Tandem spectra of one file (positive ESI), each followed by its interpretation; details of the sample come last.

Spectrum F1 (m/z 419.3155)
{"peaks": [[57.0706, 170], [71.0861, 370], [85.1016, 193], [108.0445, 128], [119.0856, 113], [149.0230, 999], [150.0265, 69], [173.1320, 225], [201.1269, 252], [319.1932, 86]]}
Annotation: Small ions: 173.1320 C13H17+, 119.0856 C9H11+, 108.0445 C6H6NO+. RT 45.7 min.

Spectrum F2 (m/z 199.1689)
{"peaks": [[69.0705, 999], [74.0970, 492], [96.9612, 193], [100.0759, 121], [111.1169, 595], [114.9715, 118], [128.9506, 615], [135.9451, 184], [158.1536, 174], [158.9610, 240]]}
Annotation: Small ions: 158.1536 C9H20NO+, 111.1169 C8H15+. RT 45.6 min.

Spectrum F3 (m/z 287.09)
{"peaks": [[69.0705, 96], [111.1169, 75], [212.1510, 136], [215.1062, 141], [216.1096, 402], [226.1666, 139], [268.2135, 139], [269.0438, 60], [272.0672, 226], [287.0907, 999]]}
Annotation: Unknown. RT 45.7 min.

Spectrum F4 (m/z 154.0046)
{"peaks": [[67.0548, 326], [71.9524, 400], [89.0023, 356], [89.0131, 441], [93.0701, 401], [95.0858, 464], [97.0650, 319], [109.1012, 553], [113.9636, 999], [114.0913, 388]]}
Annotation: Not annotated. RT 45.6 min.

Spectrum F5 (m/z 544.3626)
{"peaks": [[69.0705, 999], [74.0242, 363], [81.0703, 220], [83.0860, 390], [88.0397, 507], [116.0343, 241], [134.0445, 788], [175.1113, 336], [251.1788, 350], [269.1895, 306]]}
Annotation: Small ions: 116.0343 C4H6NO3+, 88.0397 C3H6NO2+. RT 45.7 min.

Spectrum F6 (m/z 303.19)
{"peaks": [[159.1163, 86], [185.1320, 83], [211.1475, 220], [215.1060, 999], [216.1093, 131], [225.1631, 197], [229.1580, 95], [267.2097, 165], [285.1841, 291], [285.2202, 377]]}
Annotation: Small ions: 159.1163 C12H15+. RT 45.8 min.

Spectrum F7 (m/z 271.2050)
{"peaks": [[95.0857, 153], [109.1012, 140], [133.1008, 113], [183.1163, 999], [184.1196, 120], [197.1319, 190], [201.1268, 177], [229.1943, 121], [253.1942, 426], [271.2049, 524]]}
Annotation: Small ions: 133.1008 C10H13+, 109.1012 C8H13+, 95.0857 C7H11+. RT 45.6 min.

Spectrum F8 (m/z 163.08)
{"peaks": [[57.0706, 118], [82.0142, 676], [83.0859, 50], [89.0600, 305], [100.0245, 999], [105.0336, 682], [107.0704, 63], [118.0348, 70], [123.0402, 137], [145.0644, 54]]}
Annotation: Small ions: 89.0600 C4H9O2+. Commonly read as 89.0600 (polyethylene glycol unit), though other structures fit. RT 45.6 min.

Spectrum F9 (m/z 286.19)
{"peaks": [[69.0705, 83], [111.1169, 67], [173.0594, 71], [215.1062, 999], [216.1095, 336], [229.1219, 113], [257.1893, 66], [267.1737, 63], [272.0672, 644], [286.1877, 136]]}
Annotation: Ion formula probably C19H25O2+. The selected precursor is its M+1 isotope peak. (p = 0.75). RT 45.5 min.

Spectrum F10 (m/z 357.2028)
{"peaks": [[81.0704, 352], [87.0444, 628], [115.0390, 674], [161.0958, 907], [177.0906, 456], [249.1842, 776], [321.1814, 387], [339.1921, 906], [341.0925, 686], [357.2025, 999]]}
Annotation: Small ions: 115.0390 C5H7O3+. RT 45.8 min.

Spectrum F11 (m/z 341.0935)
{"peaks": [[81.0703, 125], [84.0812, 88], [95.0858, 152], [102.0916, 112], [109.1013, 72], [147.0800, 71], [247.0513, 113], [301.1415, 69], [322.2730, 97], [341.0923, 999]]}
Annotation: Small ions: 109.1013 C8H13+, 102.0916 C5H12NO+, 95.0858 C7H11+. RT 45.6 min.

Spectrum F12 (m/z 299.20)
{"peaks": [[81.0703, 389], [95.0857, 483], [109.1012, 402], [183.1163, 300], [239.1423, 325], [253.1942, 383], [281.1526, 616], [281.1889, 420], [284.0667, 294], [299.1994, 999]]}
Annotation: Small ions: 109.1012 C8H13+, 95.0857 C7H11+. RT 45.6 min.

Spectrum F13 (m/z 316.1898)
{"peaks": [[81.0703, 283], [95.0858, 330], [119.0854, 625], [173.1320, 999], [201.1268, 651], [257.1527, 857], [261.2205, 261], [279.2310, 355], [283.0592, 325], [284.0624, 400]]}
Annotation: Small ions: 173.1320 C13H17+, 119.0854 C9H11+, 95.0858 C7H11+. RT 45.6 min.

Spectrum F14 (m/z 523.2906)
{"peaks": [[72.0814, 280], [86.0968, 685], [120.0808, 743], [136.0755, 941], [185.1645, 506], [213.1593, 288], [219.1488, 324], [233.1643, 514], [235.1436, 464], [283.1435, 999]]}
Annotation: Small ions: 136.0755 C8H10NO+, 120.0808 C8H10N+. Commonly read as 136.0755 (tyrosine immonium), 120.0808 (phenylalanine immonium), though other structures fit. RT 45.6 min.

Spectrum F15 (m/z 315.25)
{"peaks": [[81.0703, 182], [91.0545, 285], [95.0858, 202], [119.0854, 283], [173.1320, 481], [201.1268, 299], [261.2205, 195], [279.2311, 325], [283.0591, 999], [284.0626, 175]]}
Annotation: Small ions: 95.0858 C7H11+, 91.0545 C7H7+. Commonly read as 91.0545 (benzyl or tropylium), though other structures fit. RT 45.6 min.

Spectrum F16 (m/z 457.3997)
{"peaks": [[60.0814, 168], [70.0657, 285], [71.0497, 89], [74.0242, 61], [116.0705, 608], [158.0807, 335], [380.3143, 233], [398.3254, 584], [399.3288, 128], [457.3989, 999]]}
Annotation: Small ions: 158.0807 C7H12NO3+, 116.0705 C5H10NO2+. RT 45.8 min.

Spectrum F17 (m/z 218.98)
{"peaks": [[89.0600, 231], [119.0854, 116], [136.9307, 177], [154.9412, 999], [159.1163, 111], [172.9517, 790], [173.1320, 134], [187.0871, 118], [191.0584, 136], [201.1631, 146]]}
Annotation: No annotation. RT 45.7 min.

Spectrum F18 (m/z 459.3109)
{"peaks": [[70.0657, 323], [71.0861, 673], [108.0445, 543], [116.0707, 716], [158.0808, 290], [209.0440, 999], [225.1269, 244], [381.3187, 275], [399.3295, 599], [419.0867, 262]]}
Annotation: Small ions: 158.0808 C7H12NO3+, 116.0707 C5H10NO2+, 108.0445 C6H6NO+. RT 45.5 min.

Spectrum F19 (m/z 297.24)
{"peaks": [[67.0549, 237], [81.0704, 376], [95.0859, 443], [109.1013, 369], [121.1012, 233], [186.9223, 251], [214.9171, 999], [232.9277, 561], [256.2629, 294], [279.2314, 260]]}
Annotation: Small ions: 95.0859 C7H11+. RT 45.5 min.

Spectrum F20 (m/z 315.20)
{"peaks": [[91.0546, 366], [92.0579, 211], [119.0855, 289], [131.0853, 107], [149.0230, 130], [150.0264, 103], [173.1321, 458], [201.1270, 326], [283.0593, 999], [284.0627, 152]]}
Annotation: Small ions: 91.0546 C7H7+. Commonly read as 91.0546 (benzyl or tropylium), though other structures fit. RT 45.8 min.

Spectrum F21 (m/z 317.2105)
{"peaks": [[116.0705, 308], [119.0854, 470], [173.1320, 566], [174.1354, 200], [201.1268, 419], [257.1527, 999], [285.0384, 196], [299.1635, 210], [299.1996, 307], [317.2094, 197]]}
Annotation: Small ions: 173.1320 C13H17+, 119.0854 C9H11+, 116.0705 C5H10NO2+. RT 45.6 min.

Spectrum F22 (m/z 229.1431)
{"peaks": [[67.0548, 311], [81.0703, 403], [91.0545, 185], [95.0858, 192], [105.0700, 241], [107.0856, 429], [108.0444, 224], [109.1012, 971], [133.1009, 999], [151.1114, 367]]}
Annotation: Small ions: 151.1114 C10H15O+, 109.1012 C8H13+, 107.0856 C8H11+, 95.0858 C7H11+. RT 45.7 min.

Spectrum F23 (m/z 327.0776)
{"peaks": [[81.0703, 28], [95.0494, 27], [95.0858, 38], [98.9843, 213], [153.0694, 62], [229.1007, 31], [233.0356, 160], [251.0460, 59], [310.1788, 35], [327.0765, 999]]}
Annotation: Small ions: 95.0858 C7H11+, 95.0494 C6H7O+. RT 45.8 min.

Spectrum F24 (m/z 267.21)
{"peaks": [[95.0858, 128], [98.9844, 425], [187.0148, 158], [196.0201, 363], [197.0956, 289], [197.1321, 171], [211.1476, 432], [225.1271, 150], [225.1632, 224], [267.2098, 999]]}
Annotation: Small ions: 95.0858 C7H11+. RT 45.7 min.

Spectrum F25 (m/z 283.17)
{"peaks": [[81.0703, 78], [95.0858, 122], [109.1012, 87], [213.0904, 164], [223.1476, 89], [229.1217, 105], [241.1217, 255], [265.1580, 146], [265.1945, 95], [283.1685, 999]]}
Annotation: Small ions: 109.1012 C8H13+, 95.0858 C7H11+. RT 45.8 min.

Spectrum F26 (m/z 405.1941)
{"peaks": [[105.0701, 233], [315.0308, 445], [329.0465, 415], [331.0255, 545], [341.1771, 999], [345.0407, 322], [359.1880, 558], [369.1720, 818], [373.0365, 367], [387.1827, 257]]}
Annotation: Small ions: 105.0701 C8H9+. RT 45.7 min.

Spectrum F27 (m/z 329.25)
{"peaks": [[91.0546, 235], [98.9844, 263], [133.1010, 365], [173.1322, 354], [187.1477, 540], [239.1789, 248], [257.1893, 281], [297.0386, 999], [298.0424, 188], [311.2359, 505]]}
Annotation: Small ions: 91.0546 C7H7+. Commonly read as 91.0546 (benzyl or tropylium), though other structures fit. RT 45.5 min.

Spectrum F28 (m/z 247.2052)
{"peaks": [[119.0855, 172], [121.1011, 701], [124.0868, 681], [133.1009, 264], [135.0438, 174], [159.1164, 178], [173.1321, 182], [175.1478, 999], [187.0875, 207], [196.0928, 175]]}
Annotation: Small ions: 173.1321 C13H17+, 159.1164 C12H15+, 133.1009 C10H13+, 119.0855 C9H11+. RT 45.8 min.

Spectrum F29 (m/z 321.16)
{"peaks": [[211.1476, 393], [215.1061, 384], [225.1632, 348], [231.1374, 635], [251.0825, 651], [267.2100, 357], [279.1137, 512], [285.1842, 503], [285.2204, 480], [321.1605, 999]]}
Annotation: Unknown. RT 45.8 min.

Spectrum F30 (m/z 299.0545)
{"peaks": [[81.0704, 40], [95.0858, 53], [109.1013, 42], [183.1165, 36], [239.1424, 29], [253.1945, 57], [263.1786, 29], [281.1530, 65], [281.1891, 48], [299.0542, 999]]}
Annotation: Small ions: 95.0858 C7H11+. RT 45.6 min.

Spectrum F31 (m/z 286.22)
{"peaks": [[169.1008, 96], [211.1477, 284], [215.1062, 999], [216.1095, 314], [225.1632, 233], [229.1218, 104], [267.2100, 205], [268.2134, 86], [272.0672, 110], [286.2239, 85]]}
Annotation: Unknown. RT 45.7 min.

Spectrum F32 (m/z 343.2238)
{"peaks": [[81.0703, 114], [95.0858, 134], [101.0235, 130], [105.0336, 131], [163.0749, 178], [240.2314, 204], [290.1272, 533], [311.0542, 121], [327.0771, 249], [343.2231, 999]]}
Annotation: Small ions: 101.0235 C4H5O3+, 95.0858 C7H11+. RT 45.7 min.

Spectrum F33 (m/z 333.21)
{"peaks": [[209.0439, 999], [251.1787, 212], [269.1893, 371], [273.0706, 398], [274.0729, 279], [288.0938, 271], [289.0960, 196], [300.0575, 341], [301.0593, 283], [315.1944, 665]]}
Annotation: Reads as calcium adduct ion (CaC17H34O2Na+). (p = 0.63). RT 45.7 min.

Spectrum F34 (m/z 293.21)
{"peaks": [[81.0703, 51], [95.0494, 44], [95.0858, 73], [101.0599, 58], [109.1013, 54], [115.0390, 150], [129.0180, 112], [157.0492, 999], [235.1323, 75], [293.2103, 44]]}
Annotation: Small ions: 115.0390 C5H7O3+, 109.1013 C8H13+, 101.0599 C5H9O2+, 95.0858 C7H11+. RT 45.8 min.

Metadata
Source: Aspergillus wentii
Instrument: Q Exactive
Dataset: FAC-MS A terreus
Accession: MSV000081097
